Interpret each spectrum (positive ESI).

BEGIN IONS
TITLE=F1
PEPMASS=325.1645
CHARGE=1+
119.086 18 C9H11+
145.101 20 C11H13+
159.117 22 C12H15+
173.096 26 C12H13O+
177.091 15 C11H13O2+
187.112 45 C13H15O+
191.106 18 C12H15O2+
205.122 37 C13H17O2+
215.107 57 C14H15O2+
219.139 15 C14H19O2+
233.117 100 C14H17O3+ (loss of C3H8O3)
247.133 25 C15H19O3+ (loss of C2H6O3)
265.086 18
293.139 55 C16H21O5+ (loss of CH4O)
END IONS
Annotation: C17H25O6+; most likely C17H24O6 as [M+H]+. No structure assigned. Eluted at 8.4 min.

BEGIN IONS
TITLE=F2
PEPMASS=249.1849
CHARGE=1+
59.050 18 C3H7O+
69.071 8 C5H9+
119.086 10 C9H11+
133.101 14 C10H13+
147.117 14 C11H15+
161.096 59 C11H13O+ (loss of C5H12O)
175.075 12
175.112 14 C12H15O+ (loss of C4H10O)
189.091 8
189.128 14 C13H17O+ (loss of C3H8O)
189.164 12 C14H21+ (loss of C2H4O2)
191.143 12 C13H19O+ (loss of C3H6O)
231.174 100 C16H23O+ (loss of H2O)
249.185 34 C16H25O2+ precursor
END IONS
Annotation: C16H25O2+; most likely C16H24O2 as [M+H]+. No structure assigned. Eluted at 8.4 min.

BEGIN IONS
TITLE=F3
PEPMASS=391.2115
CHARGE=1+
95.086 68 C7H11+
157.101 62 C12H13+
171.117 62 C13H15+
183.117 65 C14H15+
197.132 59 C15H17+
201.091 57 C13H13O2+
211.112 64 C15H15O+
229.123 62 C15H17O2+
239.106 66
253.122 61
271.132 100
281.117 61
285.148 64 C18H21O3+
299.128 83
END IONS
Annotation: C22H31O6+; most likely C22H30O6 as [M+H]+. No structure assigned. Eluted at 8.5 min.
Chance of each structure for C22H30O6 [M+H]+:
  Neoquassin, COC1=CC(C)C2CC3OC(O)CC4C(C)=C(OC)C(=O)C(C2(C)C1=O)C34C 0.27
  none of these 0.73

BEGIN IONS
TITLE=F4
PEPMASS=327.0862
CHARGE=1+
119.085 4
189.127 4
191.049 21
211.111 5 C15H15O+
217.123 5
221.060 4 C15H9O2+
225.127 5
239.106 4
253.122 6
263.034 86
265.050 11 C16H9O4+ (loss of C2H6O2)
267.137 6
295.060 100 C17H11O5+ (loss of CH4O)
309.149 4
END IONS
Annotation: C18H15O6+; most likely C18H14O6 as [M+H]+. No structure assigned. Eluted at 8.5 min.

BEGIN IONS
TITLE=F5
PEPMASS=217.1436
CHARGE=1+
55.055 28 C4H7+
79.055 10 C6H7+
81.071 10 C6H9+
83.086 32 C6H11+
97.102 91 C7H13+
107.086 33 C8H11+
125.096 100 C8H13O+ (loss of C3H8O3)
135.081 19 C9H11O+ (loss of C2H10O3)
143.086 13
153.091 17 C9H13O2+ (loss of C2H8O2)
157.101 26
171.117 14
189.127 12
203.128 38 C10H19O4+ (loss of CH2)
END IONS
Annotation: [M+H]+ of C11H20O4; a weak lead is 10-Methoxy-10-oxodecanoic acid, COC(=O)CCCCCCCCC(=O)O or something close to it. Eluted at 8.6 min.
Chance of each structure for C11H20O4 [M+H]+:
  Dimethyl azelate, COC(=O)CCCCCCCC(=O)OC 0.16
  azelaic acid monoethyl ester, CCOC(=O)CCCCCCCC(=O)O 0.07
  10-Methoxy-10-oxodecanoic acid, COC(=O)CCCCCCCCC(=O)O 0.06
  none of these 0.71

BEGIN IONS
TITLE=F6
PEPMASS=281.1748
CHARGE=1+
107.086 18 C8H11+
111.044 12 C6H7O2+
119.086 12 C9H11+
133.101 10 C10H13+
137.060 100 C8H9O2+
147.081 10 C10H11O+
147.117 9 C11H15+
161.096 14 C11H13O+
185.132 9 C14H17+ (loss of C2H8O4)
189.091 11
203.143 12 C14H19O+ (loss of C2H6O3)
221.115 14
249.149 23 C15H21O3+ (loss of CH4O)
267.159 9
END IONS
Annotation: C16H25O4+; most likely C16H24O4 as [M+H]+. No structure assigned. Eluted at 8.6 min.

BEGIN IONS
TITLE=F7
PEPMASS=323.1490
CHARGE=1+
119.086 25 C9H11+
157.101 31 C12H13+
161.097 24 C11H13O+
175.112 25 C12H15O+
185.096 31 C13H13O+
187.112 26 C13H15O+
189.092 31 C12H13O2+
203.107 58 C13H15O2+
217.122 64 C14H17O2+
218.130 34 C14H18O2+•
231.101 100 C14H15O3+ (loss of C3H8O3)
231.139 27 C15H19O2+ (loss of C2H4O4)
245.117 84 C15H17O3+ (loss of C2H6O3)
305.139 41 C17H21O5+ (loss of H2O)
END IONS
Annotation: C17H23O6+; most likely C17H22O6 as [M+H]+. No structure assigned. Eluted at 8.6 min.

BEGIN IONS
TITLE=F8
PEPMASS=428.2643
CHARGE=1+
57.071 12 C4H9+
74.097 100
83.050 6 C5H7O+
107.085 5 C8H11+
115.075 8 C6H11O2+
125.060 20 C7H9O2+
143.070 7 C7H11O3+
163.112 21 C11H15O+
167.070 5 C9H11O3+
181.122 73 C11H17O2+
273.112 5
287.163 5
329.175 8 C20H25O4+ (loss of C2H13NO3)
361.201 7 C21H29O5+ (loss of CH9NO2)
END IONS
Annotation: Tentative composition C22H38NO7+. This ion alone may not settle the call. Eluted at 8.6 min.

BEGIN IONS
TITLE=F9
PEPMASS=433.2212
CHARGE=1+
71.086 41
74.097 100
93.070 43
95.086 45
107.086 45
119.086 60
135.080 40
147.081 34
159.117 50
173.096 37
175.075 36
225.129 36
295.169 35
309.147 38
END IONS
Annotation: Fragments with one fitting formula: 159.117 C12H15+, 119.086 C9H11+, 107.086 C8H11+, 95.086 C7H11+, 93.070 C7H9+, 74.097 C4H12N+, 71.086 C5H11+. Eluted at 8.6 min.

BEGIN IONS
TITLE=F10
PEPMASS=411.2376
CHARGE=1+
57.071 11 C4H9+
69.034 10 C4H5O+
74.097 23
93.070 10 C7H9+
107.086 12 C8H11+
121.101 12 C9H13+
125.060 31 C7H9O2+
133.101 9 C10H13+
143.070 11 C7H11O3+
149.060 14 C9H9O2+
163.112 39 C11H15O+
179.107 9 C11H15O2+
181.122 100 C11H17O2+
329.174 10
END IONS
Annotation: C22H35O7+; most likely C22H34O7 as [M+H]+. No structure assigned. Eluted at 8.6 min.

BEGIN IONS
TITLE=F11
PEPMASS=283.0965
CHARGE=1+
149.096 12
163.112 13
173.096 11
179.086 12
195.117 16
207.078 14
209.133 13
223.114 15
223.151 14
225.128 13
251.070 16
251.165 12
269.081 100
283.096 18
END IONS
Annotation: C17H15O4+; most likely C17H14O4 as [M+H]+. No structure assigned. Eluted at 8.6 min.

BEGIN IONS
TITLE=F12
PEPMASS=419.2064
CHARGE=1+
57.071 39 C4H9+
71.086 100 C5H11+
74.097 33
85.102 44 C6H13+
107.086 22 C8H11+
119.086 19 C9H11+
133.101 22 C10H13+
149.023 80 C8H5O3+
187.111 19
253.122 20 C17H17O2+
267.137 23
281.153 21 C19H21O2+
327.160 23 C20H23O4+ (loss of C3H8O3)
387.178 20
END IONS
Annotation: Tentative composition C23H31O7+. Eluted at 8.7 min.

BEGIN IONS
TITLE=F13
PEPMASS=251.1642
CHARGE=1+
98.985 100
107.086 16 C8H11+
135.081 26 C9H11O+
145.101 11 C11H13+
149.096 11 C10H13O+
149.133 10 C11H17+
159.117 17 C12H15+ (loss of C3H8O3)
163.112 12 C11H15O+ (loss of C4H8O2)
163.148 10 C12H19+ (loss of C3H4O3)
173.133 18 C13H17+ (loss of C2H6O3)
177.128 13 C12H17O+ (loss of C3H6O2)
191.143 37 C13H19O+ (loss of C2H4O2)
219.138 24 C14H19O2+ (loss of CH4O)
251.165 19 C15H23O3+ precursor
END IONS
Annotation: C15H23O3+; most likely C15H22O3 as [M+H]+. No structure assigned. Eluted at 8.7 min.

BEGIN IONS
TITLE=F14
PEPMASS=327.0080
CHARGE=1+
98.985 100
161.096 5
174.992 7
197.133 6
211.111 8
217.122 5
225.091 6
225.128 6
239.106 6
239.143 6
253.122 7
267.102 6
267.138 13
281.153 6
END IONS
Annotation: C9H19Cl3O4P+; most likely C9H18Cl3O4P as [M+H]+. No structure assigned. Eluted at 8.8 min.

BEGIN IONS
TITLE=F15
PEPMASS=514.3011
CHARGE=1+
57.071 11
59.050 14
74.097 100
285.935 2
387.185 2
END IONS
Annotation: Formula candidates: C26H44NO9+ 0.48. Fragments with one fitting formula: 74.097 C4H12N+. Eluted at 8.9 min.

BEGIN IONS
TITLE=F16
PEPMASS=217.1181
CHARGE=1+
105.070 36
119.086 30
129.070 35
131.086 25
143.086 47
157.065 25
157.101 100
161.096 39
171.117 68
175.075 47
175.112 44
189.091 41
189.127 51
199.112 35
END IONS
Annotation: Fragments with one fitting formula: 119.086 C9H11+. Eluted at 8.9 min.

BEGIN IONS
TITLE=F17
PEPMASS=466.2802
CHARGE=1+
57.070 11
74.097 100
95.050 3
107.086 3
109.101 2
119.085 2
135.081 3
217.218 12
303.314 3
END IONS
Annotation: Formula candidates: C25H40NO7+ 0.80. Assuming C25H40NO7+: peaks explained: 74.097 C4H12N+, 57.070 C4H9+. Eluted at 8.9 min.

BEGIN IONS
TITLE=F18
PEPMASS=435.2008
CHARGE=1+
74.097 34
95.086 13 C7H11+
107.086 15 C8H11+
109.065 15 C7H9O+
119.086 14 C9H11+
133.102 14 C10H13+
145.101 15 C11H13+
269.118 14 C17H17O3+
269.152 13
283.133 18 C18H19O3+
297.149 13 C19H21O3+
343.154 14 C20H23O5+ (loss of C3H8O3)
375.179 13
435.200 100 C23H31O8+ precursor
END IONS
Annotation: C23H31O8+; most likely C23H30O8 as [M+H]+. No structure assigned. This scan alone may not settle the call. Eluted at 9.0 min.

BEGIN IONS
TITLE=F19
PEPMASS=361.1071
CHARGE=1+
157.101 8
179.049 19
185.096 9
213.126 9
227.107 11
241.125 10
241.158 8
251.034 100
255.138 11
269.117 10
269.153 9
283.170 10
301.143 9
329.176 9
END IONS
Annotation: Formula candidates: C22H17O5+ 0.60. Fragments with one fitting formula: 157.101 C12H13+. Eluted at 9.0 min.

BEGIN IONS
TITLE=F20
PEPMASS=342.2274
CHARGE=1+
55.055 6 C4H7+
70.066 100 C4H8N+
74.097 8 C4H12N+
83.086 6 C6H11+
93.071 7 C7H9+
107.049 18 C7H7O+
128.071 60 C6H10NO2+
130.086 74 C6H12NO2+
142.086 7 C7H12NO2+
149.132 5 C11H17+
177.128 11 C12H17O+
218.077 5
306.207 10 C18H28NO3+ (loss of 2 H2O)
324.216 8
END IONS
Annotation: C18H32NO5+; most likely C18H31NO5 as [M+H]+. No structure assigned. Class: Carboxylic acids and derivatives. Eluted at 9.0 min.

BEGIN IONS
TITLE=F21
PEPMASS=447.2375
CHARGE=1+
69.071 42 C5H9+
74.097 100
81.070 48 C6H9+
93.070 56 C7H9+
95.086 50 C7H11+
107.086 43 C8H11+
119.086 40 C9H11+
135.080 48 C9H11O+
173.096 40 C12H13O+
215.106 42
267.138 45 C18H19O2+
281.152 38
295.133 44
355.151 38
END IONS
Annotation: Tentative composition C25H35O7+. Eluted at 9.0 min.

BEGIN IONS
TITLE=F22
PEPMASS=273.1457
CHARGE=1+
143.085 10 C11H11+
157.102 17 C12H13+
171.081 12 C12H11O+
171.117 22 C13H15+
185.096 14 C13H13O+ (loss of C2H9NaO2)
185.133 16 C14H17+ (loss of CH5NaO3)
199.112 20 C14H15O+ (loss of CH7NaO2)
199.148 11 C15H19+ (loss of H3NaO3)
209.116 21 C10H18NaO3+ (loss of C5H4)
213.091 23
213.127 33 C15H17O+ (loss of H5NaO2)
231.101 11
245.154 12
273.147 100 C15H22NaO3+ precursor
END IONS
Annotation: Tentative composition C15H22NaO3+. Eluted at 9.0 min.

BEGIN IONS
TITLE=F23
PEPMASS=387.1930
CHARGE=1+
55.055 3
57.071 16 C4H9+
71.050 17 C4H7O+
83.050 27 C5H7O+
101.060 11 C5H9O2+
147.117 2
175.015 100
181.026 2
227.047 6
231.078 13
275.068 20 C13H11N2O5+
331.130 91 C17H19N2O5+ (loss of C4H8)
END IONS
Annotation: Tentative composition C21H27N2O5+. Eluted at 9.1 min.

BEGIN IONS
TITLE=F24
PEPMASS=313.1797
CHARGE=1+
145.102 15 C11H13+
157.102 16 C12H13+
159.081 78 C11H11O+
159.117 47 C12H15+
169.101 13 C13H13+
185.096 82 C13H13O+
197.097 18 C14H13O+
211.112 27 C15H15O+
225.128 14 C16H17O+ (loss of C4H8O2)
253.122 20
253.154 13
267.174 23
268.264 93
313.179 100 C20H25O3+ precursor
END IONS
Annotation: The ion is C20H25O3+. Eluted at 9.1 min.

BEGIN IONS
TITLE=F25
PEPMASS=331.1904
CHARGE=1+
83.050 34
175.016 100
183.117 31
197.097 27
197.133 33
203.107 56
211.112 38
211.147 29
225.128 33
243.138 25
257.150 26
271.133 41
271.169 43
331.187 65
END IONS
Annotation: Losses from the precursor: C2H4O2 to 271.169. Fragments with one fitting formula: 83.050 C5H7O+. Eluted at 9.1 min.

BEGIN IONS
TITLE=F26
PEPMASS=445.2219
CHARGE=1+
74.097 100
81.070 33 C6H9+
93.071 25 C7H9+
95.086 23 C7H11+
107.086 32 C8H11+
109.065 31 C7H9O+
119.086 40 C9H11+
121.102 29 C9H13+
137.060 26 C8H9O2+
143.086 22 C11H11+
161.096 24 C11H13O+
218.787 49
430.092 35
445.223 60 C25H33O7+ precursor
END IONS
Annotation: Tentative composition C25H33O7+. Eluted at 9.1 min.

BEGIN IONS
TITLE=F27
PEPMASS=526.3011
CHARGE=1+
57.071 10 C4H9+
74.097 100
89.060 10 C4H9O2+
93.070 3
105.070 20 C8H9+
121.065 4
131.086 2
225.128 2
END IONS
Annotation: Tentative composition C27H44NO9+. The call may need more than this one scan. Eluted at 9.1 min.

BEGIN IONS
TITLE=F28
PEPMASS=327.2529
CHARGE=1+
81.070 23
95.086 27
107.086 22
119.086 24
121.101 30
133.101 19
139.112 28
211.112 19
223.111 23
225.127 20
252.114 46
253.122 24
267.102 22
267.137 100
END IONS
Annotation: C19H35O4+; most likely C19H34O4 as [M+H]+. No structure assigned. Eluted at 9.1 min.

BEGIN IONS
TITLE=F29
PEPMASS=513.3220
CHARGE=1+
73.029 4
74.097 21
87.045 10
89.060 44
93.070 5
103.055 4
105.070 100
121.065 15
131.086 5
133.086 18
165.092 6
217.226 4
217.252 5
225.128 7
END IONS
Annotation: Fragments with one fitting formula: 165.092 C10H13O2+, 133.086 C6H13O3+, 131.086 C10H11+, 121.065 C8H9O+, 105.070 C8H9+, 89.060 C4H9O2+, 87.045 C4H7O2+, 74.097 C4H12N+. Eluted at 9.1 min.

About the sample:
Source given for the study: environmental samples
Mass spectrometer: Q Exactive HF
Preparation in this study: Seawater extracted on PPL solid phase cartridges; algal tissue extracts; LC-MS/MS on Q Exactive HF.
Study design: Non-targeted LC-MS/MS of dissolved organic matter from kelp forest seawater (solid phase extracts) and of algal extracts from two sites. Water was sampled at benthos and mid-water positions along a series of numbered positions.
Sample: setting: kelp forest site 1; material: seawater dissolved organic matter; water position: Benthos; extract: PPL solid phase extraction
Project: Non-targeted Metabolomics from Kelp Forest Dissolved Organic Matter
